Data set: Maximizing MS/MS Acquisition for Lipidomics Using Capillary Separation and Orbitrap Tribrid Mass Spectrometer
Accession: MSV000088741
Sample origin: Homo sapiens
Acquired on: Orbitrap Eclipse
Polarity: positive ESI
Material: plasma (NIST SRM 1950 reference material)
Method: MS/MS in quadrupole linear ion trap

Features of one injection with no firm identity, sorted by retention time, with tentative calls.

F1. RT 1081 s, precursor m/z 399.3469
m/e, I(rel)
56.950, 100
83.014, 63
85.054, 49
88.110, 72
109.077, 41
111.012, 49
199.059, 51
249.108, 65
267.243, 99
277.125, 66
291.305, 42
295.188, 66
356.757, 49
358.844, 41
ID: Ion formula probably C24H47O4+. Some main peaks are unassigned, so the spectrum may be mixed.

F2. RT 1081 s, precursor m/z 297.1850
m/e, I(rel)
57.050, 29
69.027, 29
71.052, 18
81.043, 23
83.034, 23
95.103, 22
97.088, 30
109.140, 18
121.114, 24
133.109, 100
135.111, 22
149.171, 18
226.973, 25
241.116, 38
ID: Ion formula probably C20H25O2+. Possibly formed in the source. Some main peaks are unassigned, so the spectrum may be mixed.

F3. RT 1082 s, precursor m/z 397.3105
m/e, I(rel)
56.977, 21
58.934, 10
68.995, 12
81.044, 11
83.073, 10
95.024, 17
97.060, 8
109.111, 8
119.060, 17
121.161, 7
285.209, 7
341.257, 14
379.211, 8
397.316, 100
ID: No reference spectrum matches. No confident formula.

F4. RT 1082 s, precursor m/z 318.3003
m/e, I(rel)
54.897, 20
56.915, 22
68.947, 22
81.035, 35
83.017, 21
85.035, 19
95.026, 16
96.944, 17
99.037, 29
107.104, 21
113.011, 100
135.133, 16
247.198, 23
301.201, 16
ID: Ion formula probably C18H40NO3+.

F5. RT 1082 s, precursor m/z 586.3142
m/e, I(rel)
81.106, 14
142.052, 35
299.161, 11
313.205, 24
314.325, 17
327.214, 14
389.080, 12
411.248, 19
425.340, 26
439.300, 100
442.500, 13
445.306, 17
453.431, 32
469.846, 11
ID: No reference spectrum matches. No confident formula.

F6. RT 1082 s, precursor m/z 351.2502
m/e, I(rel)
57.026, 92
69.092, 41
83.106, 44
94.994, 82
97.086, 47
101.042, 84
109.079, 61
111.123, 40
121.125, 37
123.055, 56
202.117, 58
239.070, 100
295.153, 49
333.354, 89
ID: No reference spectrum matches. No confident formula.

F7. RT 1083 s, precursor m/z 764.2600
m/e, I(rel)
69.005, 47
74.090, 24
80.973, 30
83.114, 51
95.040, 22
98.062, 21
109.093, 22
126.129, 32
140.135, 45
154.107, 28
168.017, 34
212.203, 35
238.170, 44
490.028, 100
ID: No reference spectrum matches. No confident formula.

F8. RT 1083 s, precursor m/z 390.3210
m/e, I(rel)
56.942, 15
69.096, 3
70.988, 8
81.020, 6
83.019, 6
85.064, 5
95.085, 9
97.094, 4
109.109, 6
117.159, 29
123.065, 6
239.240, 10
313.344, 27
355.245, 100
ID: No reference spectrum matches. No confident formula.

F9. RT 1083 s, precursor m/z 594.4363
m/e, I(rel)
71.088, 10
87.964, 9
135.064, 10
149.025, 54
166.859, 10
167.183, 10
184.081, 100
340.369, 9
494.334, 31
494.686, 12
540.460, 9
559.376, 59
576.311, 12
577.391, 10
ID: Ion formula probably C34H60NO7+. (p = 0.81).
Fragment ions: m/z 184.081 C5H14NO6+; m/z 135.064 C5H11O4+

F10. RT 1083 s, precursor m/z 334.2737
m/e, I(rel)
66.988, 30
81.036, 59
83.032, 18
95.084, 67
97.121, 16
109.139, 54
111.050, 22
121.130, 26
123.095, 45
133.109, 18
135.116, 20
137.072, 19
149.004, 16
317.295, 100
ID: Ion formula probably C21H36NO2+.

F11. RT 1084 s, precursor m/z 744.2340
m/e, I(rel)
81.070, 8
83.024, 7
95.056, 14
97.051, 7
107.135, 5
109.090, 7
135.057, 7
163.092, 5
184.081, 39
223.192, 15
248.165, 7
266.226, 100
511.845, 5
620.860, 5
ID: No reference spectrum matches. No confident formula.

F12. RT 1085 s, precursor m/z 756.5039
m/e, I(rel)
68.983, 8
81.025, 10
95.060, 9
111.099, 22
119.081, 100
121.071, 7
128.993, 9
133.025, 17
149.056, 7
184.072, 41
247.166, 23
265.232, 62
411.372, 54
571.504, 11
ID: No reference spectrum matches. No confident formula.

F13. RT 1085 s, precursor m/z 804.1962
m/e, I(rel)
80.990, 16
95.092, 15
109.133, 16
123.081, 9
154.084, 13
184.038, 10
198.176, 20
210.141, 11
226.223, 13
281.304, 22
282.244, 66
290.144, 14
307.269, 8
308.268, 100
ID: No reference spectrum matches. No confident formula.

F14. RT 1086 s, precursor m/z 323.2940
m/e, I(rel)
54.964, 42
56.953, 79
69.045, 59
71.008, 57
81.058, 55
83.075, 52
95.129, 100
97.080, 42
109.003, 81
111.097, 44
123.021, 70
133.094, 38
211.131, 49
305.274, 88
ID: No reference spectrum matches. No confident formula.

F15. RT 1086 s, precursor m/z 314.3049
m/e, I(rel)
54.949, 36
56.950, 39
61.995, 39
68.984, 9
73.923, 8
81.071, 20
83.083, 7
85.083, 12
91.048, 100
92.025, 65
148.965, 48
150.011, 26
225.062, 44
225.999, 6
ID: Ion formula probably C19H40NO2+. Some main peaks are unassigned, so the spectrum may be mixed.

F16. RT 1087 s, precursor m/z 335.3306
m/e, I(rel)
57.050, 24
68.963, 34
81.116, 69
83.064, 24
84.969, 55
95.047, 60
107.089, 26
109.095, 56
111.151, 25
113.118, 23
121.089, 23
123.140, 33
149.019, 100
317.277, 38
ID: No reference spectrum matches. No confident formula.

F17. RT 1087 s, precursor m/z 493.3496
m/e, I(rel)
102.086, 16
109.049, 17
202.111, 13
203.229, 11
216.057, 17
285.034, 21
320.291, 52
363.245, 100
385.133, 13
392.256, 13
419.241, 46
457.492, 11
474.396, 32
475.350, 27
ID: Ion formula probably C27H50NaO6+. This ion alone may not settle the call.

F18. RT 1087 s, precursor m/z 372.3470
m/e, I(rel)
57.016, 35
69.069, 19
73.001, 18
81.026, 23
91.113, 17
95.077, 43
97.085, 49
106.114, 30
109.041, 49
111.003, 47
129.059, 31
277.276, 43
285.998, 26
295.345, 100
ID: Ion formula probably C22H46NO3+. Some main peaks are unassigned, so the spectrum may be mixed.

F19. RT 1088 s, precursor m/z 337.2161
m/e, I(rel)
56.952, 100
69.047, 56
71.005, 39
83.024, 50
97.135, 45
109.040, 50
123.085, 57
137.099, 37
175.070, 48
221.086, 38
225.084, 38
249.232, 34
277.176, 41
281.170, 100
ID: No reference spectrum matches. No confident formula.

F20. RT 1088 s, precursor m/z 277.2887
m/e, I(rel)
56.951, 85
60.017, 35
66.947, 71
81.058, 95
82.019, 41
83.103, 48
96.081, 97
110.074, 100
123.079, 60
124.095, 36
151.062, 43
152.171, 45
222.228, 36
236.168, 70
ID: Ion formula probably C20H37+. This ion alone may not settle the call. Some main peaks are unassigned, so the spectrum may be mixed.

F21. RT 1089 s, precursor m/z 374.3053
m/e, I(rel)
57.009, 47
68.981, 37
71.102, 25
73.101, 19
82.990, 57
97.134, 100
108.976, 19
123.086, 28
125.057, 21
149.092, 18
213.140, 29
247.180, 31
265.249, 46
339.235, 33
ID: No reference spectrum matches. No confident formula.

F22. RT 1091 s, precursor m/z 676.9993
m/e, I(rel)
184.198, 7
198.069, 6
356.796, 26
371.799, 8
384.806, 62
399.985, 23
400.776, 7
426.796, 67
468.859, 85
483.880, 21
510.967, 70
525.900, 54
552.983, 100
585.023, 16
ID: Likely inorganic or metal-containing ion. (p = 0.65)

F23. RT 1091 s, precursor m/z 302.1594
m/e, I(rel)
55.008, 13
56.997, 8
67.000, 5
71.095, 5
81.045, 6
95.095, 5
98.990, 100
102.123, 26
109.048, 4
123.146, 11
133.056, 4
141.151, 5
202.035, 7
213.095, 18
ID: Ion formula probably C14H24NO6+. This scan alone may not settle the call. Some main peaks are unassigned, so the spectrum may be mixed.

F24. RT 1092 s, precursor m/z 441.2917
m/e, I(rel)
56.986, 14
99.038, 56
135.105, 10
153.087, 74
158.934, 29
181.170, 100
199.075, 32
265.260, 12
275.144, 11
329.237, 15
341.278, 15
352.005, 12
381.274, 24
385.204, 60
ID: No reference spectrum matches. No confident formula. Mass differences fit C6H8O6 to 265.260.

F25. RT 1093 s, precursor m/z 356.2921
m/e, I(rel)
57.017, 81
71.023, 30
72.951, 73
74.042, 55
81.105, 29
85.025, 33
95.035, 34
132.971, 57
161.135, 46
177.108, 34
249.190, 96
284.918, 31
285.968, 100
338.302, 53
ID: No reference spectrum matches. No confident formula.

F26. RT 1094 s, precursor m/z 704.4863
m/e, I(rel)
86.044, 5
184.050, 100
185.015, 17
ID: Ion formula probably C37H71NO9P+. This scan alone may not settle the call.

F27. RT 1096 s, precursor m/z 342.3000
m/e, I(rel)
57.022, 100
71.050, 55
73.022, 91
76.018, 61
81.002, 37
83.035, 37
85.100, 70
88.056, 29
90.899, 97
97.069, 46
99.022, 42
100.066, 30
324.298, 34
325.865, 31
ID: Ion formula probably C20H40NO3+. Some main peaks are unassigned, so the spectrum may be mixed.

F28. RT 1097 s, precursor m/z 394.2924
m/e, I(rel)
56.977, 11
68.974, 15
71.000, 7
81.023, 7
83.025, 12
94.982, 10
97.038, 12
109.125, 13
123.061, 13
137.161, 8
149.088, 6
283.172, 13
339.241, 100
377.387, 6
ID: Ion formula probably C21H41NNaO4+. This ion alone may not settle the call.

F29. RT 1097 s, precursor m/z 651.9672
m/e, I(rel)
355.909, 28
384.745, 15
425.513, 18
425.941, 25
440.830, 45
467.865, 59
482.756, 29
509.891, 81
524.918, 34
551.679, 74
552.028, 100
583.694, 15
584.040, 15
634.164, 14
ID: Likely inorganic or metal-containing ion. (p = 0.65)
